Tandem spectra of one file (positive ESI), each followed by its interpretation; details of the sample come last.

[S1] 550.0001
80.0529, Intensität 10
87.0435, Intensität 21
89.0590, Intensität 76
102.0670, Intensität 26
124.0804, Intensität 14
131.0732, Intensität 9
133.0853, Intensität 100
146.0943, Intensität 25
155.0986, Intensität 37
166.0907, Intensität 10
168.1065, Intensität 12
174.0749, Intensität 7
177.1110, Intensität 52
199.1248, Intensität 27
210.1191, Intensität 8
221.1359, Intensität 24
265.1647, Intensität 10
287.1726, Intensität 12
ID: Fragments with one fitting formula: 89.0590 C4H9O2+, 87.0435 C4H7O2+. Often a marker: 89.0590 (polyethylene glycol unit); isomers are possible. Formula: undetermined. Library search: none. RT 3.8 min.

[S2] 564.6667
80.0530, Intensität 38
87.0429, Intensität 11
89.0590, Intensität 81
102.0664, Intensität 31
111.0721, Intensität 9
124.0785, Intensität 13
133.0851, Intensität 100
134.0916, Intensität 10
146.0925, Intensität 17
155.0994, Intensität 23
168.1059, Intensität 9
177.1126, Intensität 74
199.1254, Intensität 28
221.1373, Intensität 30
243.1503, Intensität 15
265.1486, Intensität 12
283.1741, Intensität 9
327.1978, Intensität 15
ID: Fragments with one fitting formula: 89.0590 C4H9O2+, 87.0429 C4H7O2+. Often a marker: 89.0590 (polyethylene glycol unit); isomers are possible. Formula: undetermined. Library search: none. RT 3.8 min.

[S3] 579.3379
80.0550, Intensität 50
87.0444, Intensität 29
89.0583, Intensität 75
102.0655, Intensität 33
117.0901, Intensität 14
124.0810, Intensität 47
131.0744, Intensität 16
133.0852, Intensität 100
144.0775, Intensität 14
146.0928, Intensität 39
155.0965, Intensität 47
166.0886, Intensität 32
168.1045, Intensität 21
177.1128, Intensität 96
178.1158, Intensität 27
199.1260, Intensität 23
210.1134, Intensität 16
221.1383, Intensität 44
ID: Composition C28H51O12+; not identified further. This scan alone may not settle the call. RT 3.8 min.

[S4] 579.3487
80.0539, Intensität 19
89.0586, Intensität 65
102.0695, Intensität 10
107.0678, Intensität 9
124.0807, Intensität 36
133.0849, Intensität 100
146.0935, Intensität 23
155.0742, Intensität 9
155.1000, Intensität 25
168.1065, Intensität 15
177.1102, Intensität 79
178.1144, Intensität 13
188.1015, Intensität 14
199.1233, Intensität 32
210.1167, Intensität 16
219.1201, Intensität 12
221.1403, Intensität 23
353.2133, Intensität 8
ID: Fragments with one fitting formula: 89.0586 C4H9O2+. Often a marker: 89.0586 (polyethylene glycol unit); isomers are possible. Formula: undetermined. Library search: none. RT 3.8 min.

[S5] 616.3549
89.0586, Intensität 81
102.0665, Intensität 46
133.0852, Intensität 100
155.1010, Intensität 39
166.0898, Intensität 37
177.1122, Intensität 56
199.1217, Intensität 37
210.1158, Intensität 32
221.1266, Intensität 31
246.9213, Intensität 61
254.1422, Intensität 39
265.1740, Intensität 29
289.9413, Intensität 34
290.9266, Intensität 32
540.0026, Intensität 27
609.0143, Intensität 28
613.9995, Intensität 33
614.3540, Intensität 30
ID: Best ion formula, uncertain: C35H46N5O5+. This scan alone may not settle the call. RT 3.8 min.

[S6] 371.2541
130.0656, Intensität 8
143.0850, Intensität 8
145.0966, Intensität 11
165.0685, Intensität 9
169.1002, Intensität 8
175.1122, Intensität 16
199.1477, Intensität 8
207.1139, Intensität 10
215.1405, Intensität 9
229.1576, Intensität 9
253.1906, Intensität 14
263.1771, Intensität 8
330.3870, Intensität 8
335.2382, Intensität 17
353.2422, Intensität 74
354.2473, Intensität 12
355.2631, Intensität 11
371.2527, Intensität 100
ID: Neutral losses: H2O to 353.2422. Fragments with one fitting formula: 145.0966 C6H13N2O2+, 130.0656 C9H8N+. Candidate ion formulas, none certain: C19H35N2O5+, score 0.90. If right, neutral C19H34N2O5, [M+H]+. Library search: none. RT 3.9 min.

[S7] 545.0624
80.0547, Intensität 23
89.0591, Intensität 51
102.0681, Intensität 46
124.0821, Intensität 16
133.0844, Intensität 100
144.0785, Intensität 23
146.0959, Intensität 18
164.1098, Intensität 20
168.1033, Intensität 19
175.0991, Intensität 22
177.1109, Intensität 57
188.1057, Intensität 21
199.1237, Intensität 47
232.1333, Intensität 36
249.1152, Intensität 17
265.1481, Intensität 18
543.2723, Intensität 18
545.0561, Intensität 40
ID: Fragments with one fitting formula: 168.1033 C9H14NO2+, 89.0591 C4H9O2+. Often a marker: 89.0591 (polyethylene glycol unit); isomers are possible. Formula: undetermined. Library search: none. RT 4.0 min.

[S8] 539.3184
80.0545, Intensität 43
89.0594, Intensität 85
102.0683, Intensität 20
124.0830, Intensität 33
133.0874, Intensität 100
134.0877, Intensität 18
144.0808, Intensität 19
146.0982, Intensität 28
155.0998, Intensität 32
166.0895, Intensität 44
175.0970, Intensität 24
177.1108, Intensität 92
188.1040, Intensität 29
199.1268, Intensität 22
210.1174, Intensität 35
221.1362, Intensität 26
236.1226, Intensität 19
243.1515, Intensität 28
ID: Fragments with one fitting formula: 144.0808 C10H10N+, 89.0594 C4H9O2+. Often a marker: 89.0594 (polyethylene glycol unit); isomers are possible. Formula: undetermined. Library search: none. RT 4.0 min.

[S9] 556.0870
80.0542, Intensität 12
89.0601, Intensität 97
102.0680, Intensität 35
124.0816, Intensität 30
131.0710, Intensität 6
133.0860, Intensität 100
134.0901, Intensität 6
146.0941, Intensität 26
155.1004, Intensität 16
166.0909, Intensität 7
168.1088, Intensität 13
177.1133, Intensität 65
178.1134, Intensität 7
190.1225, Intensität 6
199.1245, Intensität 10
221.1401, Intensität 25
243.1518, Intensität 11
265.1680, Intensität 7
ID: Fragments with one fitting formula: 131.0710 C6H11O3+, 89.0601 C4H9O2+. Often a marker: 89.0601 (polyethylene glycol unit); isomers are possible. Formula: undetermined. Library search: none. RT 4.0 min.

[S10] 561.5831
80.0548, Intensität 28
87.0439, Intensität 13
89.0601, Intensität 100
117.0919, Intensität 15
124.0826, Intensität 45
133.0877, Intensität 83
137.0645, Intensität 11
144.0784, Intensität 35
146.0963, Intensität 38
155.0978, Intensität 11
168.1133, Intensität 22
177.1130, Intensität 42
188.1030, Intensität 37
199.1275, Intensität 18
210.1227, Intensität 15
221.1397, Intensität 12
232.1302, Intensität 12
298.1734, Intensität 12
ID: Fragments with one fitting formula: 146.0963 C10H12N+, 117.0919 C6H13O2+, 89.0601 C4H9O2+. Often a marker: 89.0601 (polyethylene glycol unit); isomers are possible. Formula: undetermined. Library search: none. RT 4.0 min.

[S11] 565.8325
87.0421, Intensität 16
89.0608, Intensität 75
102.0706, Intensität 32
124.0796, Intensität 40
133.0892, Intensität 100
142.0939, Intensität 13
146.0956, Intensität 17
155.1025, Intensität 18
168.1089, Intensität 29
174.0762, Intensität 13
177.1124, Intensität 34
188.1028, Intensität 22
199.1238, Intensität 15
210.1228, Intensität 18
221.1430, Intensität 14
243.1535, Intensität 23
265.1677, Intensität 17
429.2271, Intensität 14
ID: Fragments with one fitting formula: 89.0608 C4H9O2+. Often a marker: 89.0608 (polyethylene glycol unit); isomers are possible. Formula: undetermined. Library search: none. RT 4.0 min.

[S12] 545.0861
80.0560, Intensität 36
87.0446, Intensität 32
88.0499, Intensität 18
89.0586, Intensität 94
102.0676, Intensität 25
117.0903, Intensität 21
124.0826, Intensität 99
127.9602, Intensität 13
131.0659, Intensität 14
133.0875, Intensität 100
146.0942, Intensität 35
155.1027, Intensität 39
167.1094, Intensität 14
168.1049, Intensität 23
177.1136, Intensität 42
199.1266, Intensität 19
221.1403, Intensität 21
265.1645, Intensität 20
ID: Fragments with one fitting formula: 89.0586 C4H9O2+, 87.0446 C4H7O2+. Often a marker: 89.0586 (polyethylene glycol unit); isomers are possible. Formula: undetermined. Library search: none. RT 4.0 min.

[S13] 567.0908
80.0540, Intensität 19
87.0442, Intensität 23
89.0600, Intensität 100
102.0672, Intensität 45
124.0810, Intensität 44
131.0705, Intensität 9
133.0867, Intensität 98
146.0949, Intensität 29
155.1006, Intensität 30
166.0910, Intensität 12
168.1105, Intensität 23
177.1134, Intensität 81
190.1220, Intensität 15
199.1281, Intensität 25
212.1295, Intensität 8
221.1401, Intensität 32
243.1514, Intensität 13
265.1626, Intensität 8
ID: Fragments with one fitting formula: 89.0600 C4H9O2+, 87.0442 C4H7O2+. Often a marker: 89.0600 (polyethylene glycol unit); isomers are possible. Formula: undetermined. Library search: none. RT 4.0 min.

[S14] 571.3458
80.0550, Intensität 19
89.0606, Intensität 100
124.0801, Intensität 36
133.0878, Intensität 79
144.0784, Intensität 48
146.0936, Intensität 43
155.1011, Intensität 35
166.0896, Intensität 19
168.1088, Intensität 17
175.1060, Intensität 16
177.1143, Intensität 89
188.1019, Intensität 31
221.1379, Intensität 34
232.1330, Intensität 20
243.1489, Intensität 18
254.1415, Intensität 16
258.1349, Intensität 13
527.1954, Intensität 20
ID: Best ion formula, uncertain: C30H51O10+. This scan alone may not settle the call. Some main peaks are unassigned, so the spectrum may be mixed. RT 4.0 min.

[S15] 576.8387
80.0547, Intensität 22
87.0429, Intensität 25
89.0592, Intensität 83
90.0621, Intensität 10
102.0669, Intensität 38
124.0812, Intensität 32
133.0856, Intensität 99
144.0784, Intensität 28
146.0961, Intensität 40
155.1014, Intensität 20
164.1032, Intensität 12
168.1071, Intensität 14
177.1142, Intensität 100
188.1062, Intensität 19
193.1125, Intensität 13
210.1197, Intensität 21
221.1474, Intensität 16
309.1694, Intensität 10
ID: Fragments with one fitting formula: 146.0961 C10H12N+, 89.0592 C4H9O2+, 87.0429 C4H7O2+. Often a marker: 89.0592 (polyethylene glycol unit); isomers are possible. Formula: undetermined. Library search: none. RT 4.0 min.

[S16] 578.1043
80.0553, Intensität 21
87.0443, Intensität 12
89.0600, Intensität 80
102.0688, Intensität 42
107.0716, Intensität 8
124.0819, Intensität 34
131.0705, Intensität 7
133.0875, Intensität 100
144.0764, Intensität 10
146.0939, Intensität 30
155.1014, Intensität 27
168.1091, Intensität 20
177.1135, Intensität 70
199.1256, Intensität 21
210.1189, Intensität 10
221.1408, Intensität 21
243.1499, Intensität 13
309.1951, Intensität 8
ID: Fragments with one fitting formula: 89.0600 C4H9O2+, 87.0443 C4H7O2+. Often a marker: 89.0600 (polyethylene glycol unit); isomers are possible. Formula: undetermined. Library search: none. RT 4.0 min.

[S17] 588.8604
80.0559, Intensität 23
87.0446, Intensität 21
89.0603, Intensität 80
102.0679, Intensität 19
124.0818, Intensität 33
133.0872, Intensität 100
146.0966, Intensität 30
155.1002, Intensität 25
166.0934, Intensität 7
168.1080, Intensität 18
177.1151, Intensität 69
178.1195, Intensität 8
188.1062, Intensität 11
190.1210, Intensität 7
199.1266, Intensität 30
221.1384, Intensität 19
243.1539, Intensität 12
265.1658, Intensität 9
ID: Fragments with one fitting formula: 146.0966 C10H12N+, 89.0603 C4H9O2+, 87.0446 C4H7O2+. Often a marker: 89.0603 (polyethylene glycol unit); isomers are possible. Formula: undetermined. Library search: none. RT 4.0 min.

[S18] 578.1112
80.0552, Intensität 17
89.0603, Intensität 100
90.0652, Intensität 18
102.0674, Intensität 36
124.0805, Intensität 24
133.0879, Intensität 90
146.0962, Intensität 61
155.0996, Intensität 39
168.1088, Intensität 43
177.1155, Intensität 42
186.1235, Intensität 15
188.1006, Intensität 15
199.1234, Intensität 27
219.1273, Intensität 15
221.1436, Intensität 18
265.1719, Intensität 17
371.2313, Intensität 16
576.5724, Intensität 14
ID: Fragments with one fitting formula: 146.0962 C10H12N+, 89.0603 C4H9O2+. Often a marker: 89.0603 (polyethylene glycol unit); isomers are possible. Formula: undetermined. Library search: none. RT 4.0 min.

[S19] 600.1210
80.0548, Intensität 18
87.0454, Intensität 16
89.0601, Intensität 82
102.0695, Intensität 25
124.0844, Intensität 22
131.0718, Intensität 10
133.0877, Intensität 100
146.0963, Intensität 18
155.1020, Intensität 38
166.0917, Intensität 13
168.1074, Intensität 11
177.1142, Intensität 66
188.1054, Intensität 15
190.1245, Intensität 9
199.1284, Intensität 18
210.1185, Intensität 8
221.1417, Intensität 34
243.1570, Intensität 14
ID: Fragments with one fitting formula: 146.0963 C10H12N+, 89.0601 C4H9O2+, 87.0454 C4H7O2+. Often a marker: 89.0601 (polyethylene glycol unit); isomers are possible. Formula: undetermined. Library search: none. RT 4.0 min.

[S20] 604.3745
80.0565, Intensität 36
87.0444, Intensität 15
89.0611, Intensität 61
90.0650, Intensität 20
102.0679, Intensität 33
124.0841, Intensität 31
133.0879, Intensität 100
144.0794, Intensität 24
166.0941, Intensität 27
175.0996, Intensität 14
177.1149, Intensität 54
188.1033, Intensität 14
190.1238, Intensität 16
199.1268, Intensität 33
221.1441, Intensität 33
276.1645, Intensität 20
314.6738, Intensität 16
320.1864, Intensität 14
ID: Best ion formula, uncertain: C30H54NO11+. This scan alone may not settle the call. RT 4.0 min.

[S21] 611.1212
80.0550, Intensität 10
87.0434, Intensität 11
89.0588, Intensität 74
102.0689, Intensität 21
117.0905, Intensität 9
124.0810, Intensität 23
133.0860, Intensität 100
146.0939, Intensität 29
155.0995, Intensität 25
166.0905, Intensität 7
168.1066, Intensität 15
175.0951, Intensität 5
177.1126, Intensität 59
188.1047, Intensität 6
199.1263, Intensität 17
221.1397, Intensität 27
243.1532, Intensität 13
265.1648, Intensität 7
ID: Fragments with one fitting formula: 89.0588 C4H9O2+, 87.0434 C4H7O2+. Often a marker: 89.0588 (polyethylene glycol unit); isomers are possible. Formula: undetermined. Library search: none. RT 4.1 min.

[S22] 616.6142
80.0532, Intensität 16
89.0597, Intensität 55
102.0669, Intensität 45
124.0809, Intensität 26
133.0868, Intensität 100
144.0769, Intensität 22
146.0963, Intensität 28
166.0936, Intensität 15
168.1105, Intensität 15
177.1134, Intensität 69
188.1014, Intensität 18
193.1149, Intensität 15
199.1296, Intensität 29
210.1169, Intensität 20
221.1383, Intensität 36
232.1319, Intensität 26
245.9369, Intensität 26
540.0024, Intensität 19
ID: Reads as inorganic or metal-containing ion. This scan alone may not settle the call. RT 4.1 min.

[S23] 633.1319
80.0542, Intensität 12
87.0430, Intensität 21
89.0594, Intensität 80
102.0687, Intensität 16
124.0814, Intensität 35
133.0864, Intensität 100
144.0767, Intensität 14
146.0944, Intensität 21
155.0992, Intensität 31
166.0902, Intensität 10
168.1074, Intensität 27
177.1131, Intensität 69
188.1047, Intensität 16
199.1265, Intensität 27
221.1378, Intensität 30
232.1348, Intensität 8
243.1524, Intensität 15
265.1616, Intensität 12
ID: Fragments with one fitting formula: 89.0594 C4H9O2+, 87.0430 C4H7O2+. Often a marker: 89.0594 (polyethylene glycol unit); isomers are possible. Formula: undetermined. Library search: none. RT 4.1 min.

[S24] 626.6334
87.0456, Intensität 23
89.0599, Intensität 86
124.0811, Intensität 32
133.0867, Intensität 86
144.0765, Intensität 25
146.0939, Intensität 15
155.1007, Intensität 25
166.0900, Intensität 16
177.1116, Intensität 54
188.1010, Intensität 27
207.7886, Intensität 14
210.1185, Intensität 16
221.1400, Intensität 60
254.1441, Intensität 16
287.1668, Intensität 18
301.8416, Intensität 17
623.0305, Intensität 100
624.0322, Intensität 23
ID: Fragments with one fitting formula: 133.0867 C6H13O3+, 89.0599 C4H9O2+. Often a marker: 133.0867 (polyethylene glycol unit), 89.0599 (polyethylene glycol unit); isomers are possible. Formula: undetermined. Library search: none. RT 4.1 min.

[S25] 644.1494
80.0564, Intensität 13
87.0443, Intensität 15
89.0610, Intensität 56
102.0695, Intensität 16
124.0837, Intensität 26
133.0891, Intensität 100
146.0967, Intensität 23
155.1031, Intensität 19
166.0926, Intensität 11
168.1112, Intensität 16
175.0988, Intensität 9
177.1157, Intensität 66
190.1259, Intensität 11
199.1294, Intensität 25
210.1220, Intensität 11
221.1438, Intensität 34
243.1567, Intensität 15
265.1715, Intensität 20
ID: Fragments with one fitting formula: 146.0967 C10H12N+, 89.0610 C4H9O2+, 87.0443 C4H7O2+. Often a marker: 89.0610 (polyethylene glycol unit); isomers are possible. Formula: undetermined. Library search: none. RT 4.1 min.

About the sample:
Sample origin: Homo sapiens
Mass spectrometer: impact
Sample: material: feces; clinical group: healthy; method: C18 reverse phase, ESI positive, Maxis Impact HD; time: day 2; extract: ethanol-water (9:1)
Study: Malawi Legume Study
Accession: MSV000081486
